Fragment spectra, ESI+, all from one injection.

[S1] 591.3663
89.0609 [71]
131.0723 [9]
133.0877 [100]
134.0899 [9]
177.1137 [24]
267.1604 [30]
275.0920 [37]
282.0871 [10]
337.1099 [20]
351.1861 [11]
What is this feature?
[M+H]+ of C26H54O14; best candidate, uncertain: HO-PEG13-OH, OCCOCCOCCOCCOCCOCCOCCOCCOCCOCCOCCOCCOCCO. A better scan would help confirm this. Elutes at 203 s.
Assigned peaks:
  89.0609 C4H9O2+
  131.0723 C6H11O3+
  133.0877 C6H13O3+
  177.1137 C8H17O4+
  267.1604 C15H23O4+
  275.0920 C15H15O5+
Candidates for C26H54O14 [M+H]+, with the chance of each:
  HO-PEG13-OH, OCCOCCOCCOCCOCCOCCOCCOCCOCCOCCOCCOCCOCCO, p=0.53
  none of these, p=0.47

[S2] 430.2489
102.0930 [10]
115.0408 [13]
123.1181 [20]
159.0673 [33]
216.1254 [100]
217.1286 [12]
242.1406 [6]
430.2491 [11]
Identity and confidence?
[M+H]+ of C21H35NO8, probably COC(=O)CCC(=O)OCCN1C(C)(C)CC(OC(=O)CCC(=O)OC)CC1(C)C. Class: Carboxylic acids and derivatives. Elutes at 206 s.
Assigned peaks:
  102.0930 C5H12NO+
  115.0408 C5H7O3+ from *C(=O)CCC(=O)OC
  123.1181 C9H15+
  159.0673 C7H11O4+ from *CCOC(=O)CCC(=O)OC
  216.1254 C10H18NO4+
  242.1406 C12H20NO4+ loss of C9H16O4
Candidates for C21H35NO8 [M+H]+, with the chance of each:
  COC(=O)CCC(=O)OCCN1C(C)(C)CC(OC(=O)CCC(=O)OC)CC1(C)C, p=0.78
  none of these, p=0.22

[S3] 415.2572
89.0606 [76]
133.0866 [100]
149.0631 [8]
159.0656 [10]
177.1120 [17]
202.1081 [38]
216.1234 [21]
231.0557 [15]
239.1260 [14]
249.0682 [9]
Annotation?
[M+H]+ of C18H38O10, probably Nonaethylene glycol, OCCOCCOCCOCCOCCOCCOCCOCCOCCO. Class: Organooxygen compounds. Elutes at 178 s.
Assigned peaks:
  89.0606 C4H9O2+ from *CCOCCO
  133.0866 C6H13O3+ from *CCOCCOCCO
  159.0656 C7H11O4+
  177.1120 C8H17O4+ from *CCOCCOCCOCCO
Candidates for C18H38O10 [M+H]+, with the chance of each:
  Nonaethylene glycol, OCCOCCOCCOCCOCCOCCOCCOCCOCCO, p=0.78
  none of these, p=0.22

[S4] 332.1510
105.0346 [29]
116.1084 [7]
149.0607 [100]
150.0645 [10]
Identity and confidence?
[M+NH4]+ of C18H18O5; probably Diethylene glycol dibenzoate, O=C(OCCOCCOC(=O)c1ccccc1)c1ccccc1 or a near isomer. Class: Benzene and substituted derivatives. Elutes at 174 s.
Assigned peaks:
  105.0346 C7H5O+
  149.0607 C9H9O2+ loss of C9H13NO3
Candidates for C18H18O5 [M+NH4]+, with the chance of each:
  Diethylene glycol dibenzoate, O=C(OCCOCCOC(=O)c1ccccc1)c1ccccc1, p=0.45
  none of these, p=0.55

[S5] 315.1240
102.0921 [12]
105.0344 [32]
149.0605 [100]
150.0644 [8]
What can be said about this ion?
[M+H]+ of C18H18O5; probably Diethylene glycol dibenzoate, O=C(OCCOCCOC(=O)c1ccccc1)c1ccccc1 or a near isomer. Elutes at 141 s.
Assigned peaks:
  105.0344 C7H5O+
  149.0605 C9H9O2+ loss of C9H10O3
Candidates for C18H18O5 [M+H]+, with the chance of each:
  Diethylene glycol dibenzoate, O=C(OCCOCCOC(=O)c1ccccc1)c1ccccc1, p=0.48
  none of these, p=0.52

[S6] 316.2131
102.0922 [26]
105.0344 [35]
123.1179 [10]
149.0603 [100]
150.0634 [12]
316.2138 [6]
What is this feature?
Likely formula C16H29NO5 ([M+H]+, ion C16H30NO5+). A better scan would help confirm this. Elutes at 142 s.
Assigned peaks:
  102.0922 C5H12NO+
  105.0344 C7H5O+
  123.1179 C9H15+ loss of C7H15NO5
  149.0603 C9H9O2+ loss of C7H21NO3
  316.2138 C16H30NO5+ (precursor)
Candidates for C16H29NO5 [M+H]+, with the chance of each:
  COC(=O)CCC(=O)OCCN1C(C)(C)CC(O)CC1(C)C, p=0.09
  CC1(C)CC(OC(=O)CCCC(=O)O)CC(C)(C)N1CCO (in silico), p=0.03
  none of these, p=0.88

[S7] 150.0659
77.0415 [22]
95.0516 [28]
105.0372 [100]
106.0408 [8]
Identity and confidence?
Tentative composition C7H8N3O+. A better scan would help confirm this. Some main peaks are unassigned, so the spectrum may be mixed. Elutes at 222 s.

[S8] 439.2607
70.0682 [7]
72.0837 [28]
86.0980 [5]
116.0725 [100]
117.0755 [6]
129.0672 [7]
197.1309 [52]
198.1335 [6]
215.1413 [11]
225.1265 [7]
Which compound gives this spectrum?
Likely formula C21H34N4O6 ([M+H]+, ion C21H35N4O6+). A better scan would help confirm this. Elutes at 204 s.
Assigned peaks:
  86.0980 C5H12N+
  116.0725 C5H10NO2+
  129.0672 C5H9N2O2+
  197.1309 C10H17N2O2+
  215.1413 C10H19N2O3+

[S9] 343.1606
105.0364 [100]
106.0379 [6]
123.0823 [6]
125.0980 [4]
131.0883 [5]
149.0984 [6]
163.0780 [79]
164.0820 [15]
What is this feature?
Tentative composition C18H20FN4O2+. A better scan would help confirm this. Elutes at 259 s.
Assigned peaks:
  105.0364 C4H6FO2+
  125.0980 C8H13O+
  131.0883 C7H12FO+

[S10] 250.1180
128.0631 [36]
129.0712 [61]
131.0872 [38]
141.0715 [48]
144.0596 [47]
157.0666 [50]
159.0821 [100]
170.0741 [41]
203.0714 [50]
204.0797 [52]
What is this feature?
Tentative composition C14H17O4+. What was isolated is the M+1 isotope of that ion. Elutes at 196 s.

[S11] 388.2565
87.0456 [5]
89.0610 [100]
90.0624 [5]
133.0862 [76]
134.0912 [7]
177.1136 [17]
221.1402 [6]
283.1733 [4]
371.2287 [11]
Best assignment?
[M+NH4]+ of C16H34O9, probably Octaethylene glycol, OCCOCCOCCOCCOCCOCCOCCOCCO. Class: Organooxygen compounds. Elutes at 170 s.
Assigned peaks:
  87.0456 C4H7O2+
  89.0610 C4H9O2+ from *CCOCCO
  133.0862 C6H13O3+ from *CCOCCOCCO
  177.1136 C8H17O4+ from *CCOCCOCCOCCO
  283.1733 C12H27O7+ from *OCCOCCOCCOCCOCCOCCO
  371.2287 C16H35O9+ loss of NH3
Candidates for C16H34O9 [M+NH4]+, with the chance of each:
  Octaethylene glycol, OCCOCCOCCOCCOCCOCCOCCOCCO, p=0.89
  none of these, p=0.11

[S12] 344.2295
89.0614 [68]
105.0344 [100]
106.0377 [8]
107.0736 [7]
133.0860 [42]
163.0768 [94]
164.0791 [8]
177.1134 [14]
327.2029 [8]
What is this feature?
[M+NH4]+ of C14H30O8, probably heptaethylene glycol, OCCOCCOCCOCCOCCOCCOCCO. Class: Organooxygen compounds. Elutes at 157 s.
Assigned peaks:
  89.0614 C4H9O2+ from *CCOCCO
  105.0344 C7H5O+
  133.0860 C6H13O3+ from *CCOCCOCCO
  163.0768 C10H11O2+ loss of C4H23NO6
  177.1134 C8H17O4+ from *CCOCCOCCOCCO
  327.2029 C14H31O8+ loss of NH3
Candidates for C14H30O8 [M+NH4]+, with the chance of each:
  heptaethylene glycol, OCCOCCOCCOCCOCCOCCOCCO, p=0.88
  none of these, p=0.12

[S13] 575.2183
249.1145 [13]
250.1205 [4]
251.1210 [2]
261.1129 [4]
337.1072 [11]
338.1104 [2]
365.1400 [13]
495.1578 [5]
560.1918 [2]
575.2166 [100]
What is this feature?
[M+Na]+ of C27H36O12; probably Lyoniside, COc1cc(C2c3c(cc(OC)c(O)c3OC)CC(CO)C2COC2OCC(O)C(O)C2O)cc(OC)c1O or a near isomer. Elutes at 196 s.
Assigned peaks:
  249.1145 C14H17O4+
  337.1072 C18H18NaO5+
  495.1578 C23H27O12+ loss of C4H9Na
  575.2166 C27H36NaO12+ (precursor)
Candidates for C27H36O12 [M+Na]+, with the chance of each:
  Lyoniside, COc1cc(C2c3c(cc(OC)c(O)c3OC)CC(CO)C2COC2OCC(O)C(O)C2O)cc(OC)c1O, p=0.42
  none of these, p=0.58

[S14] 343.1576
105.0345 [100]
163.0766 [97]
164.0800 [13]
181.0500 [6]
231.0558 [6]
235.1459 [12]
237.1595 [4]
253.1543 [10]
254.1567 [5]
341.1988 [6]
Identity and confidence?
Tentatively Di(propylene glycol) dibenzoate, CC(COCC(C)OC(=O)c1ccccc1)OC(=O)c1ccccc1 or a related isomer (C20H22O5, [M+H]+). A better scan would help confirm this. Elutes at 182 s.
Assigned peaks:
  105.0345 C7H5O+
  163.0766 C10H11O2+ loss of C10H12O3
  181.0500 C9H9O4+ loss of C11H14O
Candidates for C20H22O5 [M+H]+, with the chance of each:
  Di(propylene glycol) dibenzoate, CC(COCC(C)OC(=O)c1ccccc1)OC(=O)c1ccccc1, p=0.38
  3-(3-benzoyloxypropoxy)propyl benzoate, O=C(OCCCOCCCOC(=O)c1ccccc1)c1ccccc1, p=0.11
  2-(2-benzoyloxypropoxy)propyl benzoate, CC(COC(=O)c1ccccc1)OCC(C)OC(=O)c1ccccc1, p=0.10
  3-(2-benzoyloxypropoxy)propyl benzoate, CC(COCCCOC(=O)c1ccccc1)OC(=O)c1ccccc1, p=0.03
  none of these, p=0.38

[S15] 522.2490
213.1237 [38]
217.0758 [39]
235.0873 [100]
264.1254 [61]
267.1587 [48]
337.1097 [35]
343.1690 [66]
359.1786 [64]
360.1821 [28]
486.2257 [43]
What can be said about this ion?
Likely formula C25H35N3O9 ([M+H]+, ion C25H36N3O9+). A better scan would help confirm this. Elutes at 184 s.
Assigned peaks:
  213.1237 C10H17N2O3+
  217.0758 C15H9N2+
  235.0873 C15H11N2O+
  264.1254 C14H18NO4+
  486.2257 C25H32N3O7+ loss of 2 H2O
Candidates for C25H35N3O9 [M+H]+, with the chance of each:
  O=C(CNC(Cc1ccccc1)C(=O)N1CCCC1C(=O)N1CCCC1C(=O)O)C(O)C(O)C(O)CO (in silico), p=0.10
  O=C(O)C1CCCN1C(=O)C1CCCN1C(=O)C(Cc1ccccc1)NCC1(O)OC(CO)C(O)C1O (in silico), p=0.03
  none of these, p=0.87

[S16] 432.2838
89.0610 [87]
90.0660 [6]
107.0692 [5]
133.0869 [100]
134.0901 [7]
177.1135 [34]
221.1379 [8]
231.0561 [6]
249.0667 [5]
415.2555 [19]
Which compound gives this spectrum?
[M+NH4]+ of C18H38O10, probably Nonaethylene glycol, OCCOCCOCCOCCOCCOCCOCCOCCOCCO. Class: Organooxygen compounds. Elutes at 178 s.
Assigned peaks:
  89.0610 C4H9O2+ from *CCOCCO
  107.0692 C4H11O3+ from *OCCOCCO
  133.0869 C6H13O3+ from *CCOCCOCCO
  177.1135 C8H17O4+ from *CCOCCOCCOCCO
  221.1379 C10H21O5+ from *CCOCCOCCOCCOCCO
  415.2555 C18H39O10+ loss of NH3
Candidates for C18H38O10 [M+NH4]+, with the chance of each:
  Nonaethylene glycol, OCCOCCOCCOCCOCCOCCOCCOCCOCCO, p=0.86
  none of these, p=0.14

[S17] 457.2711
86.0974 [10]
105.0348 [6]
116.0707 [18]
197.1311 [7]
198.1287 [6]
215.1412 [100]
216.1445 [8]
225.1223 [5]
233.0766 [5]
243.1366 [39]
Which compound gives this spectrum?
Likely formula C21H36N4O7 ([M+H]+, ion C21H37N4O7+). A better scan would help confirm this. Elutes at 190 s.
Assigned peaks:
  86.0974 C5H12N+
  105.0348 C7H5O+
  116.0707 C5H10NO2+
  198.1287 C14H16N+
  215.1412 C10H19N2O3+
  233.0766 C8H13N2O6+
Candidates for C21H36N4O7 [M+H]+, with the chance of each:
  CCC(C)C(NC(=O)C(N)CCC(=O)O)C(=O)NC(C(=O)N1CCCC1C(=O)O)C(C)C (in silico), p=0.05
  CC(C)CC(NC(=O)C(N)CCC(=O)O)C(=O)NC(C(=O)N1CCCC1C(=O)O)C(C)C (in silico), p=0.05
  none of these, p=0.90

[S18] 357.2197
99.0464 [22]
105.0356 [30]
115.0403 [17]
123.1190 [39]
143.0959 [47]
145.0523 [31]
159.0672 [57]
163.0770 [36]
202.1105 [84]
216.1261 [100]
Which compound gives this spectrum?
Probably not a sample metabolite as such: magnesium adduct ion, MgC17H34N2O2Cl+. Elutes at 210 s.

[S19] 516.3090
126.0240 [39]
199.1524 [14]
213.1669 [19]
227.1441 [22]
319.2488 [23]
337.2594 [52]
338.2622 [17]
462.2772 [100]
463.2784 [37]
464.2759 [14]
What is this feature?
Tentative composition C26H47NO7P+. A better scan would help confirm this. Elutes at 268 s.
Assigned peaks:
  213.1669 C16H21+
  462.2772 C26H41NO4P+ loss of 3 H2O
  464.2759 C22H43NO7P+ loss of C4H4
Candidates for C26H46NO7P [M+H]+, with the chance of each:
  N-(2-phosphonoethyl)cholamide, CC(CCC(=O)NCCP(=O)(O)O)C1CCC2C3C(O)CC4CC(O)CCC4(C)C3CC(O)C12C, p=0.23
  CCP(=O)(O)ONC(=O)CCC(C)C1CCC2C3C(O)CC4CC(O)CCC4(C)C3CC(O)C12C, p=0.08
  none of these, p=0.69

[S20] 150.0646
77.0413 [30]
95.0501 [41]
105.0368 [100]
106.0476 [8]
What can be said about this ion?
Likely formula C7H7N3O ([M+H]+, ion C7H8N3O+). Some main peaks are unassigned, so the spectrum may be mixed. Elutes at 195 s.

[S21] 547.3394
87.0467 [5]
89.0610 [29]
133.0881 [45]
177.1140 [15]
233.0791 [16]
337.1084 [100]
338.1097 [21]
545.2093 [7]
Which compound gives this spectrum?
Composition C24H51O13+; not identified further. Some main peaks are unassigned, so the spectrum may be mixed. Elutes at 198 s.

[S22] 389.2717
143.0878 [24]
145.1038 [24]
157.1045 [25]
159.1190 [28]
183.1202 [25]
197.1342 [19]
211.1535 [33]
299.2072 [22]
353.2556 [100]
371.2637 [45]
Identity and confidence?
Tentative composition C24H37O4+. Elutes at 254 s.

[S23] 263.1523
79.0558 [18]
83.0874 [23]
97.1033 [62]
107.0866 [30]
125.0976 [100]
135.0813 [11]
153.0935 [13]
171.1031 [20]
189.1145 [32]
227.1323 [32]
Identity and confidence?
Likely the lipid MG 9:1;O2 (C12H22O6, [M+H]+). Elutes at 206 s.
Assigned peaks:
  79.0558 C6H7+ loss of C6H16O6
  83.0874 C6H11+ loss of C6H12O6
  97.1033 C7H13+ loss of C5H10O6
  107.0866 C8H11+ loss of C4H12O6
  125.0976 C8H13O+ loss of C4H10O5
  135.0813 C9H11O+ loss of C3H12O5
  153.0935 C9H13O2+ loss of C3H10O4
  171.1031 C9H15O3+ loss of C3H8O3
  189.1145 C9H17O4+ loss of C3H6O2

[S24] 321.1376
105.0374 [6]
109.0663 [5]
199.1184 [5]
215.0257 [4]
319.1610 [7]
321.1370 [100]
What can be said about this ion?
Tentative composition C17H21O6+. A better scan would help confirm this. Elutes at 244 s.

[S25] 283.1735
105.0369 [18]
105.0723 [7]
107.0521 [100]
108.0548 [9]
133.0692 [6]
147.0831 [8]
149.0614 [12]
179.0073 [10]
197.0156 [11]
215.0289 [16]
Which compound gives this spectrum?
Tentative composition C12H27O7+. May be an in-source fragment. Some main peaks are unassigned, so the spectrum may be mixed. Elutes at 245 s.

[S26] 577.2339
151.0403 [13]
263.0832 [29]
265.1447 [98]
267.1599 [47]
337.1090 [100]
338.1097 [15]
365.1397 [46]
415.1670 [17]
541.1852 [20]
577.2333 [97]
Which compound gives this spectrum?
Likely formula C27H38O12 ([M+Na]+, ion C27H38NaO12+). This ion alone may not settle the call. Elutes at 210 s.
Assigned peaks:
  151.0403 C8H7O3+
  577.2333 C27H38NaO12+ (precursor)

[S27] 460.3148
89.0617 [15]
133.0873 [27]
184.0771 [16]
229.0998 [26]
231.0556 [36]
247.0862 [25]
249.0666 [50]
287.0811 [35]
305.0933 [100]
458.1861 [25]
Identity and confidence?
Tentative composition C20H46NO10+. A better scan would help confirm this. Some main peaks are unassigned, so the spectrum may be mixed. Elutes at 179 s.

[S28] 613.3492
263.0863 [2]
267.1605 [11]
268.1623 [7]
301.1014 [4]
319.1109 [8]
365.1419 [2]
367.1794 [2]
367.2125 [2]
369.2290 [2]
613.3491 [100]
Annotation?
Tentative composition C26H54NaO14+. This ion alone may not settle the call. Elutes at 204 s.

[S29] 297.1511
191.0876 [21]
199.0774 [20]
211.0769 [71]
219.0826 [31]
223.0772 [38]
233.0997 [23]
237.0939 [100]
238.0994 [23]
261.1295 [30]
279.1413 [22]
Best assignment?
Reads as metal adduct ion. Elutes at 194 s.

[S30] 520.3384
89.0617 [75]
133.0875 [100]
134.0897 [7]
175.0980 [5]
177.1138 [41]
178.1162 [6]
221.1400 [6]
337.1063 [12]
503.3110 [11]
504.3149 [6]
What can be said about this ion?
[M+NH4]+ of C22H46O12, probably undecaethylene glycol, OCCOCCOCCOCCOCCOCCOCCOCCOCCOCCOCCO. Elutes at 193 s.
Assigned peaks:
  89.0617 C4H9O2+ from *CCOCCO
  133.0875 C6H13O3+ from *CCOCCOCCO
  175.0980 C8H15O4+
  177.1138 C8H17O4+ from *CCOCCOCCOCCO
  221.1400 C10H21O5+ from *CCOCCOCCOCCOCCO
  503.3110 C22H47O12+ loss of NH3
Candidates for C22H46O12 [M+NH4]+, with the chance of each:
  undecaethylene glycol, OCCOCCOCCOCCOCCOCCOCCOCCOCCOCCOCCO, p=0.84
  none of these, p=0.16

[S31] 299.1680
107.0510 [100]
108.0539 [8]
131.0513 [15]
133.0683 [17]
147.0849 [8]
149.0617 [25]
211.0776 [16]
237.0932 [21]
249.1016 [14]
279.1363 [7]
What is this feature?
Tentative composition C19H23O3+. A better scan would help confirm this. Elutes at 218 s.
Assigned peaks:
  107.0510 C7H7O+ loss of C12H16O2
  131.0513 C9H7O+ loss of C10H16O2
  149.0617 C9H9O2+ loss of C10H14O
  211.0776 C14H11O2+ loss of C5H12O
  237.0932 C16H13O2+ loss of C3H10O

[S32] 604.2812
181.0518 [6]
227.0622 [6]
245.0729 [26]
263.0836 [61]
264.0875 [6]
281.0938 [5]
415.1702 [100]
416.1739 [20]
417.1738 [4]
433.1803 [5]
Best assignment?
Tentative composition C30H39N5NaO7+. This ion alone may not settle the call. Elutes at 213 s.

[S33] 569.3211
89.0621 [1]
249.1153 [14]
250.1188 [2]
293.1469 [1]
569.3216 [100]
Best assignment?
[M+Na]+ of C24H50O13; best candidate, uncertain: dodecaethylene glycol, OCCOCCOCCOCCOCCOCCOCCOCCOCCOCCOCCOCCO. This ion alone may not settle the call. Elutes at 198 s.
Assigned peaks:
  249.1153 C14H17O4+
  569.3216 C24H50NaO13+ (precursor)

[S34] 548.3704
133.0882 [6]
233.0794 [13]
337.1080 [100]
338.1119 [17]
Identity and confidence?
Tentative composition C24H54NO12+. A better scan would help confirm this. Some main peaks are unassigned, so the spectrum may be mixed. Elutes at 193 s.

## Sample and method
Organism or sample type: Homo sapiens
MS platform: maXis
Preparation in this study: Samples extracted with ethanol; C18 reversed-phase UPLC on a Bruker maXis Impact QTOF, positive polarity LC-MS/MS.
Clinical group: healthy late preterm infant
Material: feces
Method: C18 RP-UPLC maXis Impact positive mode
